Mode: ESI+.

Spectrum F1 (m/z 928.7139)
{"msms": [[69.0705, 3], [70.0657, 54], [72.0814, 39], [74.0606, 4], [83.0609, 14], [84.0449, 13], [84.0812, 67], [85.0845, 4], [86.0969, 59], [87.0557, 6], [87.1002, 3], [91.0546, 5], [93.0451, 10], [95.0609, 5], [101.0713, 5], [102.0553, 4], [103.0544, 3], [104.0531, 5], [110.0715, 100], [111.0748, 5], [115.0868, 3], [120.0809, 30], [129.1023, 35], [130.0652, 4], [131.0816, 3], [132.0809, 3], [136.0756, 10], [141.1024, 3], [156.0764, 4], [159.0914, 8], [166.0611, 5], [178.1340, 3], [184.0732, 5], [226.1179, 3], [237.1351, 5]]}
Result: By mass alone: 159.0914 C10H11N2+, 120.0809 C8H10N+, 110.0715 C5H8N3+, 93.0451 C5H5N2+, 91.0546 C7H7+, 87.0557 C3H7N2O+, 86.0969 C5H12N+, 84.0812 C5H10N+, 84.0449 C4H6NO+, 83.0609 C4H7N2+, 72.0814 C4H10N+, 70.0657 C4H8N+. RT = 5.8 min

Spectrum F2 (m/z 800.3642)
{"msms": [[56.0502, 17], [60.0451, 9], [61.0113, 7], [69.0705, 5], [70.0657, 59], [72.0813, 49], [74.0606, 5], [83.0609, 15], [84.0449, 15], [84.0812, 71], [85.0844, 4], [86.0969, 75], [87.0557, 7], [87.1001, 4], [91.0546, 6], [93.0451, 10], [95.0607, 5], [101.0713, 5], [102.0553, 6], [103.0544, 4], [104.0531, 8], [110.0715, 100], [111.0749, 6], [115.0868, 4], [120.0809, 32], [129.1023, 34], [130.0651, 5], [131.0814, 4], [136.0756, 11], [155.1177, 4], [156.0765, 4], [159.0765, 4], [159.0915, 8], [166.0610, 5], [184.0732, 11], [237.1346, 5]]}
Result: By mass alone: 159.0915 C10H11N2+, 120.0809 C8H10N+, 110.0715 C5H8N3+, 102.0553 C4H8NO2+, 93.0451 C5H5N2+, 91.0546 C7H7+, 87.0557 C3H7N2O+, 86.0969 C5H12N+, 84.0812 C5H10N+, 84.0449 C4H6NO+, 83.0609 C4H7N2+, 74.0606 C3H8NO+, 72.0813 C4H10N+, 70.0657 C4H8N+, 60.0451 C2H6NO+, 56.0502 C3H6N+. RT = 5.8 min

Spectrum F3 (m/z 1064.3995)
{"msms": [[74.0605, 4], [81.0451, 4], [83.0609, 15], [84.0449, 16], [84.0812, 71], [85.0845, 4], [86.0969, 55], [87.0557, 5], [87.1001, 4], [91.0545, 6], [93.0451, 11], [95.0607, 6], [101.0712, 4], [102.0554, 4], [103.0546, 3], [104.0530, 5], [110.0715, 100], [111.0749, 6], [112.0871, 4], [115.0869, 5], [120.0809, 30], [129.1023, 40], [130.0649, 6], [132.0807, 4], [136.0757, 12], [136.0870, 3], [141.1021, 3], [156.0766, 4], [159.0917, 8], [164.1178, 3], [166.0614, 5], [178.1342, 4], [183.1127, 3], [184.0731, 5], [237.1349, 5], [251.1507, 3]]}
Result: By mass alone: 159.0917 C10H11N2+, 130.0649 C9H8N+, 120.0809 C8H10N+, 110.0715 C5H8N3+, 95.0607 C5H7N2+, 93.0451 C5H5N2+, 91.0545 C7H7+, 87.0557 C3H7N2O+, 86.0969 C5H12N+, 84.0812 C5H10N+, 84.0449 C4H6NO+, 83.0609 C4H7N2+. RT = 5.8 min

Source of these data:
Organism or sample type: Golden Syrian hamster
Instrument: Q Exactive Plus
Preparation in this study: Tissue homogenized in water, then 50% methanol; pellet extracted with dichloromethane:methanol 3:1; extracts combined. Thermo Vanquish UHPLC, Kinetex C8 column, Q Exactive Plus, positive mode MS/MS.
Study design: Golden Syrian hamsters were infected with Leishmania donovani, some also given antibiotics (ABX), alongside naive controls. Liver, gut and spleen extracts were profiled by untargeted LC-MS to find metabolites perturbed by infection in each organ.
Sample metadata: material: spleen; health: infected with Leishmania donovani; method: C8 column, positive mode, Q Exactive Plus; treatment: antibiotics
Title: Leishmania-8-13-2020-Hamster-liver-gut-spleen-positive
